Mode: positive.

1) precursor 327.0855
- 327.0857(100) [precursor]
- 98.9845(44)
- 309.0753(24) [C18H13O5+ (loss of H2O)]
- 285.0391(18) [C15H9O6+ (loss of C3H6)]
- 281.0804(17) [C17H13O4+ (loss of CH2O2)]
- 174.9920(7)
- 269.0440(7) [C15H9O5+ (loss of C3H6O)]
- 257.0443(5) [C14H9O5+ (loss of C4H6O)]
- 266.0569(5) [C16H10O4+•]
- 294.0517(4)
- 273.0388(4) [C14H9O6+ (loss of C4H6)]
- 297.0391(3) [C16H9O6+ (loss of C2H6)]
- 312.0621(3)
- 311.0544(3) [C17H11O6+ (loss of CH4)]
- 229.0491(2) [C13H9O4+ (loss of C5H6O2)]
- 116.9949(2)
- 69.0706(1)
- 235.0749(1)
Identity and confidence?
Composition C18H15O6+; not identified further. Confidence 1.00. Collision energy 27.5.

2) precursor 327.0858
- 327.0858(100) [precursor]
- 309.0753(25) [C18H13O5+ (loss of H2O)]
- 285.0391(18) [C15H9O6+ (loss of C3H6)]
- 281.0806(18) [C17H13O4+ (loss of CH2O2)]
- 98.9845(9)
- 269.0442(6) [C15H9O5+ (loss of C3H6O)]
- 257.0444(5) [C14H9O5+ (loss of C4H6O)]
- 266.0572(5) [C16H10O4+•]
- 273.0390(4) [C14H9O6+ (loss of C4H6)]
- 294.0517(4) [C17H10O5+•]
- 297.0396(3) [C16H9O6+ (loss of C2H6)]
- 311.0541(3) [C17H11O6+ (loss of CH4)]
- 312.0628(3) [C17H12O6+•]
- 229.0494(2) [C13H9O4+ (loss of C5H6O2)]
- 174.9924(1)
- 310.0783(1)
- 245.0438(1) [C13H9O5+ (loss of C5H6O)]
- 263.0707(1) [C17H11O3+ (loss of CH2O2 + H2O)]
Which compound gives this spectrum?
[M+H]+ of C18H14O6; probably Oblongixanthone A, CC1(C)C=Cc2c(c(O)cc3c(=O)c4c(O)cc(O)cc4oc23)O1 or a near isomer. Confidence 0.75. Collision energy 27.5.

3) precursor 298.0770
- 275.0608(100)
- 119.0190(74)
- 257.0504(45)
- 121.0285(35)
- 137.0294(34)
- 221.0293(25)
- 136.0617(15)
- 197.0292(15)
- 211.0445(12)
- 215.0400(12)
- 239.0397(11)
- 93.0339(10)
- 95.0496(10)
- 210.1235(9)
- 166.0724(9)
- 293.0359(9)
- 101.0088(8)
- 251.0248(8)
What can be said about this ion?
Low-mass fragments fit 166.0724 C6H8N5O+, 136.0617 C5H6N5+, 95.0496 C6H7O+, 93.0339 C6H5O+. Formula: undetermined. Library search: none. Collision energy 27.5.

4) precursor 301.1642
- 129.0547(100) [C6H9O3+]
- 301.1654(66) [precursor]
- 57.0343(56) [C3H5O+]
- 283.1324(46)
- 116.0470(43)
- 157.0860(41) [C8H13O3+]
- 55.0187(35) [C3H3O+]
- 189.1120(34) [C9H17O4+]
- 55.0551(33) [C4H7+]
- 67.0549(28) [C5H7+]
- 79.0549(28) [C6H7+]
- 81.0705(25) [C6H9+]
- 97.1017(24) [C7H13+]
- 93.0705(22) [C7H9+]
- 125.0962(22) [C8H13O+]
- 143.0703(21) [C7H11O3+]
- 83.0498(19) [C5H7O+]
- 73.0291(18) [C3H5O2+]
What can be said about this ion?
C15H25O6+; most likely C15H24O6 as [M+H]+. No structure assigned. Confidence 0.83. Collision energy 27.5.
Ranked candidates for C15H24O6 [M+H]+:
bis(oxiran-2-ylmethyl) nonanedioate, O=C(CCCCCCCC(=O)OCC1CO1)OCC1CO1: 0.49
2-[[2,3-bis(oxiran-2-ylmethoxy)cyclohexyl]oxymethyl]oxirane, C1CC(OCC2CO2)C(OCC2CO2)C(OCC2CO2)C1: 0.05
other: 0.46

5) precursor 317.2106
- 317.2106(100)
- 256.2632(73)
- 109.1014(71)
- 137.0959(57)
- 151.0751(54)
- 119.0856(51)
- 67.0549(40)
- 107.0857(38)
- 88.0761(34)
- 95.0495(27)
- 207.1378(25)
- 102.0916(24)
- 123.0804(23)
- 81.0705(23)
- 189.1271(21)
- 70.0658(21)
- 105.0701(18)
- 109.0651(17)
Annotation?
Low-mass fragments fit 123.0804 C8H11O+, 119.0856 C9H11+, 109.1014 C8H13+, 109.0651 C7H9O+, 107.0857 C8H11+, 105.0701 C8H9+, 102.0916 C5H12NO+, 95.0495 C6H7O+, 88.0761 C4H10NO+, 81.0705 C6H9+, 70.0658 C4H8N+, 67.0549 C5H7+. Formula: undetermined. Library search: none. Collision energy 27.5.

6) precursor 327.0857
- 327.0859(100) [precursor]
- 269.0442(81) [C15H9O5+ (loss of C3H6O)]
- 59.0499(55) [C3H7O+]
- 285.0752(25) [C16H13O5+ (loss of C2H2O)]
- 98.9845(25)
- 257.0443(10) [C14H9O5+ (loss of C4H6O)]
- 241.0493(8) [C14H9O4+ (loss of C4H6O2)]
- 174.9917(4)
- 270.0475(4)
- 240.0409(3)
Which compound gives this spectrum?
C18H15O6+; most likely C18H14O6 as [M+H]+. No structure assigned. Confidence 0.78. Collision energy 27.5.

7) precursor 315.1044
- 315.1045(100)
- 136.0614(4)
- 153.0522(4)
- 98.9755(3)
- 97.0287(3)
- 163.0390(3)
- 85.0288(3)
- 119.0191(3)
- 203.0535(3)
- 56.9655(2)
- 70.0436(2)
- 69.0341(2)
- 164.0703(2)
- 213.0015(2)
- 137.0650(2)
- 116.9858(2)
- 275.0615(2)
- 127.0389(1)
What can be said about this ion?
Ion formula probably C12H20NaO8+. Collision energy 27.5.

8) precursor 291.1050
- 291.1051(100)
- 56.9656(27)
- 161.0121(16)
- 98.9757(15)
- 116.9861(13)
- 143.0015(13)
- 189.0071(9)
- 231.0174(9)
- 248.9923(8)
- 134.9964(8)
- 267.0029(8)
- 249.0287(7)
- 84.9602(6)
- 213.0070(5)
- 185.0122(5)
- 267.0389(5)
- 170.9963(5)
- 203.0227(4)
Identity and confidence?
Likely calcium adduct ion: CaC10H23N2O3S+. Confidence 0.50. Collision energy 27.5.

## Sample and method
Organism listed for the study: Hypericum longistylum
Instrument: Q Exactive
Title: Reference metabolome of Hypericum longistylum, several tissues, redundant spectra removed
